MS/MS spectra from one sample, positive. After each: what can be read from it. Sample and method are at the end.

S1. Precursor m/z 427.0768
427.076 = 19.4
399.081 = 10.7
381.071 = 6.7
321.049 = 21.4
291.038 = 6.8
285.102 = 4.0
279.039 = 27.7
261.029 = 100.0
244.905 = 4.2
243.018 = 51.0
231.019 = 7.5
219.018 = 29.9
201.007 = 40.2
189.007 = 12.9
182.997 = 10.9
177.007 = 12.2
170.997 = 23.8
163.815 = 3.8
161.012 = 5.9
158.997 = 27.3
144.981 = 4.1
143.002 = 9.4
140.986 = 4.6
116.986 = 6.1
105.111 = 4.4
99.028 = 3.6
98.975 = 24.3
Reads as metal adduct ion. (p = 0.58). It comes off at 22 s.

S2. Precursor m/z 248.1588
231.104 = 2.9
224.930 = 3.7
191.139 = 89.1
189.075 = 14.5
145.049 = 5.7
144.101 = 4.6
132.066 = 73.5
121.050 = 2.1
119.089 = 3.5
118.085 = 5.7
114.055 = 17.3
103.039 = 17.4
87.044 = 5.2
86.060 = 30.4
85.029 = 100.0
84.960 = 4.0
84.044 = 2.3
By mass alone: 132.066 C5H10NO3+, 114.055 C5H8NO2+, 103.039 C4H7O3+, 87.044 C4H7O2+, 86.060 C4H8NO+, 85.029 C4H5O2+. It comes off at 23 s.

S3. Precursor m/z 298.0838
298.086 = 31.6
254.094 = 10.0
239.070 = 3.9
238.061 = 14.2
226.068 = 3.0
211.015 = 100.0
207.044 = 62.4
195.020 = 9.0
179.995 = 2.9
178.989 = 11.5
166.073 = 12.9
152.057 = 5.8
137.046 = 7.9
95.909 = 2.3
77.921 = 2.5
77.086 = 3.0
Best ion formula, uncertain: C10H17N3NaO4S+. This ion alone may not settle the call. (p = 0.87). It comes off at 28 s.
Annotated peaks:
- 178.989: C5H4N2NaO2S+ (C5H13NO2 lost)
- 195.020: C6H8N2NaO2S+ (C4H9NO2 lost)
- 207.044: C6H11N2O4S+ (C4H6NNa lost)
- 211.015: C6H8N2NaO3S+ (C4H9NO lost)
- 238.061: C8H13N3NaO2S+ (C2H4O2 lost)
- 254.094: C9H17N3NaO2S+ (CO2 lost)
- 298.086: C10H17N3NaO4S+ (precursor)

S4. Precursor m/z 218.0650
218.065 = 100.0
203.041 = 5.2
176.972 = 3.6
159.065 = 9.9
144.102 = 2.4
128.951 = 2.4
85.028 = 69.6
By mass alone: 85.028 C4H5O2+. Tentative formulas, best first: C8H12NO6+ (score 0.14, explains 61%). It comes off at 33 s.

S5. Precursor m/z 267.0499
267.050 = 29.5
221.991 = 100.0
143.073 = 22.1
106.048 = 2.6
Tentatively 5-Bromo-DMT, CN(C)CCc1c[nH]c2ccc(Br)cc12 (C12H15BrN2, [M+H]+). Class: Indoles and derivatives. (p = 0.69). It comes off at 172 s.
Annotated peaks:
- 143.073: C10H9N+•
- 221.991: C10H9BrN+ (C2H7N lost)
- 267.050: C12H16BrN2+ (precursor)
Structure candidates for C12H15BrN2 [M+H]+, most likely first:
- 5-Bromo-DMT, CN(C)CCc1c[nH]c2ccc(Br)cc12: 0.69
- none of these: 0.31

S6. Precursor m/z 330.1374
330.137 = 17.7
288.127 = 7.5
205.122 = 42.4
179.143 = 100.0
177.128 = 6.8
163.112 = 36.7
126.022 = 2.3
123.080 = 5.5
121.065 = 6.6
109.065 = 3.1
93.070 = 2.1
Best ion formula, uncertain: C15H24NO5S+. (p = 0.76). It comes off at 183 s.
Annotated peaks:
- 121.065: C8H9O+
- 123.080: C8H11O+
- 163.112: C11H15O+ (C4H9NO4S lost)
- 177.128: C12H17O+ (C3H7NO4S lost)
- 179.143: C12H19O+ (C3H5NO4S lost)
- 205.122: C13H17O2+ (C2H7NO3S lost)
- 288.127: C13H22NO4S+ (C2H2O lost)
- 330.137: C15H24NO5S+ (precursor)
Structure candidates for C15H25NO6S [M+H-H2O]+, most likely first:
- CCCCCc1cc(C)c(C(O)CC(=O)NCCS(=O)(=O)O)o1 (in silico): 0.11
- none of these: 0.89

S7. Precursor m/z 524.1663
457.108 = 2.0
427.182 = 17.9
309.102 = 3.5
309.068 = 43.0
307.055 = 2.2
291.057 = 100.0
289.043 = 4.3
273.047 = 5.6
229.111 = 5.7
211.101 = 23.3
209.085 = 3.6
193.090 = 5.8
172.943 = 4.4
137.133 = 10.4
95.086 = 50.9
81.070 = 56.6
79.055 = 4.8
By mass alone: 137.133 C10H17+, 95.086 C7H11+, 81.070 C6H9+. It comes off at 210 s.

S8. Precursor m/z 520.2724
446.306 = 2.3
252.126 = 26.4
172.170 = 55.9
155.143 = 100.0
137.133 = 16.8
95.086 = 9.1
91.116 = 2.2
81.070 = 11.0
Tentative formulas, best first: C28H42NO6S+ (score 0.76, explains 92%). Under C28H42NO6S+: assigned ions: 252.126 C10H22NO4S+, 172.170 C10H22NO+, 155.143 C10H19O+, 137.133 C10H17+, 95.086 C7H11+, 81.070 C6H9+. It comes off at 212 s.

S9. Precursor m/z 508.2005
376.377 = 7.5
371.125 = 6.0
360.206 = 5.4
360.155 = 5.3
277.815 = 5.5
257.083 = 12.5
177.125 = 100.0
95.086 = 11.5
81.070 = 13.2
By mass alone: 95.086 C7H11+, 81.070 C6H9+. It comes off at 212 s.

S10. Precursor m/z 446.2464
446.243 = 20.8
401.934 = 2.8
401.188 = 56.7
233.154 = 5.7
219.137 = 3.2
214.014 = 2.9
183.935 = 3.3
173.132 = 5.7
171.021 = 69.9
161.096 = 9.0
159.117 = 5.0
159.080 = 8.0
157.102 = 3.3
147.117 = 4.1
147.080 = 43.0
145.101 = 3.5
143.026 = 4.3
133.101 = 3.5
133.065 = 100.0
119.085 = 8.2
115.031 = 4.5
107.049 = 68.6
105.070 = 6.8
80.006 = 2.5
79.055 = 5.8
Mass differences fit C2H7N to 401.188. Tentative formulas, best first: C25H37NO4P+ (score 0.64, explains 98%). Top candidate: [M+H]+ of C25H36NO4P. Under C25H37NO4P+: assigned ions: 401.188 C23H30O4P+, 173.132 C13H17+, 171.021 C7H8O3P+, 161.096 C11H13O+, 159.117 C12H15+, 159.080 C11H11O+, 147.117 C11H15+, 147.080 C10H11O+, 133.065 C9H9O+, 119.085 C9H11+, 107.049 C7H7O+, 105.070 C8H9+, 79.055 C6H7+. It comes off at 234 s.

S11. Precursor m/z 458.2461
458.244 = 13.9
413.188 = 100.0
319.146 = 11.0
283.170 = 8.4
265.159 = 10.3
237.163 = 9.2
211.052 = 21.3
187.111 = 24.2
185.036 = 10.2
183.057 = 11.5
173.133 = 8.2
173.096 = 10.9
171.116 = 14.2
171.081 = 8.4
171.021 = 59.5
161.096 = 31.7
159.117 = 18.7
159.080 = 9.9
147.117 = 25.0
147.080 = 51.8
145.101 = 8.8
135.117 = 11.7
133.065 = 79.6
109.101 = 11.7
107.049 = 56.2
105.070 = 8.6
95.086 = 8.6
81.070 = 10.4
Mass differences fit C2H7N to 413.188. By mass alone: 173.133 C13H17+, 171.116 C13H15+, 159.117 C12H15+, 147.117 C11H15+, 145.101 C11H13+, 135.117 C10H15+, 109.101 C8H13+, 107.049 C7H7O+, 105.070 C8H9+, 95.086 C7H11+, 81.070 C6H9+. Tentative formulas, best first: C26H37NO4P+ (score 0.20, explains 100%). It comes off at 239 s.

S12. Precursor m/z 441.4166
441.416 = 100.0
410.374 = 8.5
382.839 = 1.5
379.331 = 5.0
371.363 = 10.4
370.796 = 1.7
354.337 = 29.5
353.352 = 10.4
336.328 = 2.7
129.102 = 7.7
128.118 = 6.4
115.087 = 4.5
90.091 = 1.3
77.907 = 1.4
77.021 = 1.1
Mass differences fit CH5N to 410.374. By mass alone: 128.118 C6H14N3+, 115.087 C5H11N2O+. Tentative formulas, best first: C25H53N4O2+ (score 0.34, explains 78%). It comes off at 265 s.

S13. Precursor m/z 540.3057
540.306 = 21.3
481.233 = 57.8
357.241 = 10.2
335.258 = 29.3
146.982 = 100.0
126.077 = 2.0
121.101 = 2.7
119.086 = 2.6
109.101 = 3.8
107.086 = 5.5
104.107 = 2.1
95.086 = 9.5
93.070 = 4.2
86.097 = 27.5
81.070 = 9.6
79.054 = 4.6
A weak lead: LPC 18:3, C26H48NO7P, [M+Na]+. (p = 0.64). It comes off at 266 s.
Annotated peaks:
- 79.054: C6H7+
- 81.070: C6H9+
- 86.097: C5H12N+
- 93.070: C7H9+
- 95.086: C7H11+
- 107.086: C8H11+
- 146.982: C2H5NaO4P+
- 335.258: C21H35O3+
- 481.233: C23H39NaO7P+ (C3H9N lost)
- 540.306: C26H48NNaO7P+ (precursor)

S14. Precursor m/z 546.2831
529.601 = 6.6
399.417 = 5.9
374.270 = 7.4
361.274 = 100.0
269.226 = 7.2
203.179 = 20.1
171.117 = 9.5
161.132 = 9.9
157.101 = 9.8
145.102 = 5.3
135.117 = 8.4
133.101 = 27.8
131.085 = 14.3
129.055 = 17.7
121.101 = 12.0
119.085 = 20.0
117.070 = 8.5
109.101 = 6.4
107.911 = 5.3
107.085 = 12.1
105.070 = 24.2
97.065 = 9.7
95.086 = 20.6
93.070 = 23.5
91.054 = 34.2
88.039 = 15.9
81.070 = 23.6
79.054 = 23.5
A weak lead: LPS 20:4, C26H44NO9P, [M+H]+. (p = 0.52). It comes off at 274 s.
Annotated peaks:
- 79.054: C6H7+
- 81.070: C6H9+
- 88.039: C3H6NO2+
- 91.054: C7H7+
- 93.070: C7H9+
- 95.086: C7H11+
- 97.065: C6H9O+
- 105.070: C8H9+
- 107.085: C8H11+
- 109.101: C8H13+
- 117.070: C9H9+
- 119.085: C9H11+
- 121.101: C9H13+
- 129.055: C6H9O3+
- 131.085: C10H11+
- 133.101: C10H13+
- 135.117: C10H15+
- 145.102: C11H13+
- 157.101: C12H13+
- 161.132: C12H17+
- 171.117: C13H15+
- 203.179: C15H23+
- 269.226: C20H29+
- 361.274: C23H37O3+ (C3H8NO6P lost)
- 374.270: C23H36NO3+ (C3H9O6P lost)

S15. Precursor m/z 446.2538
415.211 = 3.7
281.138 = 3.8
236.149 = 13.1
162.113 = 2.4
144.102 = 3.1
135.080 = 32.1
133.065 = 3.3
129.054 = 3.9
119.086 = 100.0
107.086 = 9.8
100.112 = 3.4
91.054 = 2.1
Likely formula C25H32O6 ([M+NH4]+, ion C25H36NO6+). (p = 0.89). It comes off at 276 s.
Annotated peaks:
- 107.086: C8H11+
- 119.086: C9H11+
- 135.080: C9H11O+
- 236.149: C10H22NO5+
Structure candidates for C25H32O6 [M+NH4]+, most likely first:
- Cc1ccc(C2OC(C(O)CO)C3OC(c4ccc(C)c(C)c4)OC(C)C3O2)cc1C: 0.13
- Cc1ccc(C2OC3COC(c4ccc(C(C)C)cc4)OC3C(C(O)CO)O2)cc1C: 0.09
- Cc1ccc(C2OCC3OC(c4ccc(C(C)C)cc4)OC(C(O)CO)C3O2)cc1C: 0.05
- none of these: 0.73

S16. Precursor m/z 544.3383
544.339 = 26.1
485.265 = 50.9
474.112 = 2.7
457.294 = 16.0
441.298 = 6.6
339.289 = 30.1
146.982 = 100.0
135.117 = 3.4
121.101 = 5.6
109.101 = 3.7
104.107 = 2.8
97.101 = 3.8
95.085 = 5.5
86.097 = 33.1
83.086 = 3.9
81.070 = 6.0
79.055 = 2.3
Likely the lipid LPC 18:1 (C26H52NO7P, [M+Na]+). (p = 0.87). It comes off at 295 s.
Annotated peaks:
- 81.070: C6H9+
- 86.097: C5H12N+
- 95.085: C7H11+
- 121.101: C9H13+
- 146.982: C2H5NaO4P+
- 339.289: C21H39O3+
- 485.265: C23H43NaO7P+ (C3H9N lost)
- 544.339: C26H52NNaO7P+ (precursor)

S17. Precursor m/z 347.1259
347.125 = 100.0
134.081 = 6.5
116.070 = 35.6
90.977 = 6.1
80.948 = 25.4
Composition C20H20NaO4+; not identified further. This ion alone may not settle the call. It comes off at 299 s.

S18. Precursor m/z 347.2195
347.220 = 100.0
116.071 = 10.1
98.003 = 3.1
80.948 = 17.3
Best ion formula, uncertain: C19H32NaO4+. This ion alone may not settle the call. It comes off at 302 s.

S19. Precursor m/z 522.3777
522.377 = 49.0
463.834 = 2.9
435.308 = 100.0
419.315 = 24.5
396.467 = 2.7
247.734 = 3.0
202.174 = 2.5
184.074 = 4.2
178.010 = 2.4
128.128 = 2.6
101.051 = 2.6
Composition C28H53NNaO6+; not identified further. This scan alone may not settle the call. (p = 0.90). It comes off at 319 s.
Annotated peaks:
- 435.308: C24H44NaO5+ (C4H9NO lost)
- 522.377: C28H53NNaO6+ (precursor)

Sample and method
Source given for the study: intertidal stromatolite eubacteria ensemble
Acquired on: Q Exactive
Study design: Stromatolite substrate cores from an intertidal barrage pool were sampled in triplicate at flagged sites over two days, with a few samples from a second site. The study profiles metabolites by depth in the core and by pool region, paired with water DOM samples.
Preparation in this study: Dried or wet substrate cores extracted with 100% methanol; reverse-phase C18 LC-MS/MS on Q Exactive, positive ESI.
Time: day 1
Setting: Lower of pool
Core depth: bottom
Material: stromatolite substrate core
Extract: methanol (100%)
Method: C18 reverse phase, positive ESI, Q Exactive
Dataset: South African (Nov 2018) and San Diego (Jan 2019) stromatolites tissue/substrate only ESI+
